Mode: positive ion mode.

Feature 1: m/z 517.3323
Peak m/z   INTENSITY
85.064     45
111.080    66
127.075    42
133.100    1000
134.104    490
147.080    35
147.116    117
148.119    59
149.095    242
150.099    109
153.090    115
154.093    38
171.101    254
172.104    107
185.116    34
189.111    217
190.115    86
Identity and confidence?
Low-mass fragments fit 147.116 C11H15+, 133.100 C10H13+. Eluted at 4.3 min. Energy setting: 27.

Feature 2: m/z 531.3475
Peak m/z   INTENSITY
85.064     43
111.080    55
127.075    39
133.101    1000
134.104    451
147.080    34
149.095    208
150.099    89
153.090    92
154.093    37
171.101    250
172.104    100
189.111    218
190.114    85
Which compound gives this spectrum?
Tentative composition C31H48NO6+. What was isolated is the M+1 isotope of that ion. Eluted at 4.3 min. Energy setting: 27.

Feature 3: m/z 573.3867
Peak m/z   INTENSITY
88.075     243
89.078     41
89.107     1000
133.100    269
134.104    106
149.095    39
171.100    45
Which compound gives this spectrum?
Low-mass fragments fit 133.100 C10H13+, 89.107 C4H13N2+, 88.075 C4H10NO+. Eluted at 4.3 min. Energy setting: 27.

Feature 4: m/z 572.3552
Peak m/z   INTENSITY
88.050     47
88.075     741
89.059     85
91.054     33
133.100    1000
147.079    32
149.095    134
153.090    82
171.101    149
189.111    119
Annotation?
Formula candidates: C33H50NO7+ 0.10. Low-mass fragments fit 133.100 C10H13+, 89.059 C4H9O2+, 88.075 C4H10NO+. Eluted at 4.3 min. Energy setting: 27.

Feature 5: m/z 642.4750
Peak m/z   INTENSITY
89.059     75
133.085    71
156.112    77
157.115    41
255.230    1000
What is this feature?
[M+NH4]+ of C32H64O11; probably CCCCCCCCCCCCCC(=O)OCCOCCOCCOCCOCCOCCOCCOCCOCCO or a near isomer. Likely class: Fatty Acyls. Eluted at 4.1 min. Energy setting: 27.
Assigned peaks: 255.230 C16H31O2+; 133.085 C6H13O3+; 89.059 C4H9O2+
Chance of each structure for C32H64O11 [M+NH4]+: CCCCCCCCCCCCCC(=O)OCCOCCOCCOCCOCCOCCOCCOCCOCCO: 70%; not listed: 30%

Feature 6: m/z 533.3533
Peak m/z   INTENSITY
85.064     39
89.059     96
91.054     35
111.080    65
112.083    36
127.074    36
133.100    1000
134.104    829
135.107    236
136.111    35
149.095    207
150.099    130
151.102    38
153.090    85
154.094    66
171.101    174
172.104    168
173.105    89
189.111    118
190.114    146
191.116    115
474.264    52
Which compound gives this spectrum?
Low-mass fragments fit 133.100 C10H13+, 89.059 C4H9O2+. Eluted at 4.3 min. Energy setting: 27.

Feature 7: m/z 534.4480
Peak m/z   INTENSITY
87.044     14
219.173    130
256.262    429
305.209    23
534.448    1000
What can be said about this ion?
Tentative composition C33H60NO4+. Likely class: Fatty Acyls. Eluted at 4.4 min. Energy setting: 27.
Assigned peaks: 534.448 C33H60NO4+ (precursor); 305.209 C19H29O3+; 256.262 C16H34NO+; 219.173 C15H23O+
Chance of each structure for C33H59NO4 [M+H]+: CCCCCCCCCCCCN(CCO)CCOC(=O)CCc1cc(C(C)(C)C)c(O)c(C(C)(C)C)c1 (in silico): 10%; not listed: 90%

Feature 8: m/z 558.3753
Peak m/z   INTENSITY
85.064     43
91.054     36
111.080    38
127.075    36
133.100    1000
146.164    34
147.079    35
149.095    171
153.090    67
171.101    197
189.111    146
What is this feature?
Formula candidates: C28H52N3O8+ 0.14. Low-mass fragments fit 133.100 C10H13+. Eluted at 4.2 min. Energy setting: 27.

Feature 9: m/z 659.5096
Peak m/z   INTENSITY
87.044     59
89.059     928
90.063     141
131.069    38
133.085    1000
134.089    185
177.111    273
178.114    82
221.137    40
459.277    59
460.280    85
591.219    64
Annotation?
Likely formula C33H68O11 ([M+NH4]+, ion C33H72NO11+). Likely class: Organooxygen compounds. What was isolated is the M+1 isotope of that ion. Eluted at 4.0 min. Energy setting: 27.

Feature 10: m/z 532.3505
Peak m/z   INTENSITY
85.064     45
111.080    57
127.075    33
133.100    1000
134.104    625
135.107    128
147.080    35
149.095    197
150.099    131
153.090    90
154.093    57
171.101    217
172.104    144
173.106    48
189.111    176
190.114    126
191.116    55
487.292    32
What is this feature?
Tentative composition C31H48NO6+. What was isolated is the M+2 isotope of that ion. Eluted at 4.3 min. Energy setting: 27.

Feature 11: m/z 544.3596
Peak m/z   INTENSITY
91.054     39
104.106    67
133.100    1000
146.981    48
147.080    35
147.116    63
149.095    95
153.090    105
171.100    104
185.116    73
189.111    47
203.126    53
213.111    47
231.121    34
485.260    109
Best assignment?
Formula candidates: C27H50N3O8+ 0.14; C32H50NO6+ 0.09. Low-mass fragments fit 133.100 C10H13+, 104.106 C5H14NO+. Eluted at 4.4 min. Energy setting: 27.

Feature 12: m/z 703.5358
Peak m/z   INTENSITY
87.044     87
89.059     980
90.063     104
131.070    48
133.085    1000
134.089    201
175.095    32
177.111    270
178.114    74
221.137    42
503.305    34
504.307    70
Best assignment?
Tentative composition C34H75N2O12+. This ion alone may not settle the call. Eluted at 4.0 min. Energy setting: 27.
Assigned peaks: 221.137 C10H21O5+; 177.111 C8H17O4+; 133.085 C6H13O3+; 131.070 C6H11O3+; 89.059 C4H9O2+; 87.044 C4H7O2+

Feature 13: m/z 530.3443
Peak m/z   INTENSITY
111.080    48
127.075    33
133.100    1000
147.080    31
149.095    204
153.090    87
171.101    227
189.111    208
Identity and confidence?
Likely formula C31H44O6 ([M+NH4]+, ion C31H48NO6+). Likely class: Benzene and substituted derivatives. Eluted at 4.3 min. Energy setting: 27.
Assigned peaks: 189.111 C9H17O4+; 171.101 C9H15O3+; 153.090 C9H13O2+; 149.095 C10H13O+; 133.100 C10H13+; 111.080 C7H11O+

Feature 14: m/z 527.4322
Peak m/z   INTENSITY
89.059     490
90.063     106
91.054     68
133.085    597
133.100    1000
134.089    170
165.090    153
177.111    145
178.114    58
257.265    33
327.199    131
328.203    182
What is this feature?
Likely formula C27H56O8 ([M+NH4]+, ion C27H60NO8+). What was isolated is the M+1 isotope of that ion. Eluted at 4.3 min. Energy setting: 27.

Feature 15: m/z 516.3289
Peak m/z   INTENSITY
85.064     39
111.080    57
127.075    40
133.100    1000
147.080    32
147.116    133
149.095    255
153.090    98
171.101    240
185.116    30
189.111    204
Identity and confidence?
Formula candidates: C30H46NO6+ 0.19; C23H51NO9P+ 0.15. Low-mass fragments fit 147.116 C11H15+, 133.100 C10H13+. Eluted at 4.3 min. Energy setting: 27.

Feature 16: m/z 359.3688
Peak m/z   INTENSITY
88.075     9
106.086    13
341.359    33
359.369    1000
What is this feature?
Tentative composition C22H48NO2+. What was isolated is the M+1 isotope of that ion. Eluted at 4.4 min. Energy setting: 27.

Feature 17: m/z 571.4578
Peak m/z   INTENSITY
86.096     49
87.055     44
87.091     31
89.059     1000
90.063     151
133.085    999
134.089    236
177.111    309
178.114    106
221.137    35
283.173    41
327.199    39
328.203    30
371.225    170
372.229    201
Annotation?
Likely formula C29H60O9 ([M+NH4]+, ion C29H64NO9+). What was isolated is the M+1 isotope of that ion. Eluted at 4.2 min. Energy setting: 27.

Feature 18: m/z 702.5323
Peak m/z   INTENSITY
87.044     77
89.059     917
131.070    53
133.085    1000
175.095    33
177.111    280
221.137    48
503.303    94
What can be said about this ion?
Tentative composition C35H76NO12+. Eluted at 4.0 min. Energy setting: 27.
Assigned peaks: 503.303 C22H47O12+; 221.137 C10H21O5+; 177.111 C8H17O4+; 133.085 C6H13O3+; 131.070 C6H11O3+; 89.059 C4H9O2+; 87.044 C4H7O2+
Chance of each structure for C35H72O12 [M+NH4]+: CCCCCCCCCCCCCOCCOCCOCCOCCOCCOCCOCCOCCOCCOCCOCCO: 35%; not listed: 65%

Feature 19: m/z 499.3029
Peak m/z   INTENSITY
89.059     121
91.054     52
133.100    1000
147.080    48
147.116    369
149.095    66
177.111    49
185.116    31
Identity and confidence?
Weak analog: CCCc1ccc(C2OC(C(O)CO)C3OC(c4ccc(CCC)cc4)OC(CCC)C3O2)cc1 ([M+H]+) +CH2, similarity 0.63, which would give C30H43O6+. Formula candidates: C23H48O9P+ 0.43; C30H43O6+ 0.11. Low-mass fragments fit 147.116 C11H15+, 133.100 C10H13+, 91.054 C7H7+, 89.059 C4H9O2+. Eluted at 4.4 min. Energy setting: 27.

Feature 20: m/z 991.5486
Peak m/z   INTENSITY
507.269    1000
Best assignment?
Tentatively CCCc1ccc(C2OC(C(O)CO)C3OC(c4ccc(CCC)cc4)OC(CCC)C3O2)cc1 or a related isomer (C29H40O6, [2M+Na]+). This ion alone may not settle the call. Eluted at 4.2 min. Energy setting: 27.

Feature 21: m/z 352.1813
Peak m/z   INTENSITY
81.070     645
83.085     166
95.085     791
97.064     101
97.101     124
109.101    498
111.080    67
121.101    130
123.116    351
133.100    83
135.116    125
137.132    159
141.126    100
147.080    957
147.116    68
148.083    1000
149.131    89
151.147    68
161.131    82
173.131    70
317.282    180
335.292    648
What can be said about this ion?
Tentative composition C19H27O6+. What was isolated is the M+1 isotope of that ion. Eluted at 4.3 min. Energy setting: 27.

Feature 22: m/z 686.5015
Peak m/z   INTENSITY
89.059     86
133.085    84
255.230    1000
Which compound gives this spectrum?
Tentatively CCCCCCCCCCCCCC(=O)OCCOCCOCCOCCOCCOCCOCCOCCOCCOCCO or a related isomer (C34H68O12, [M+NH4]+). Likely class: Fatty Acyls. Eluted at 4.0 min. Energy setting: 27.
Assigned peaks: 255.230 C16H31O2+; 133.085 C6H13O3+; 89.059 C4H9O2+
Chance of each structure for C34H68O12 [M+NH4]+: CCCCCCCCCCCCCC(=O)OCCOCCOCCOCCOCCOCCOCCOCCOCCOCCO: 62%; not listed: 38%

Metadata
Sample origin: Helicoverpa armigera
Acquired on: Thermo Fusion Tribrid Orbitrap
Treatment: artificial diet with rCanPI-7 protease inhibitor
Medium: artificial diet
Material: whole larvae
Method: positive mode
Time: mid response (12-24 h)
Sample: sample source: Mid
Dataset: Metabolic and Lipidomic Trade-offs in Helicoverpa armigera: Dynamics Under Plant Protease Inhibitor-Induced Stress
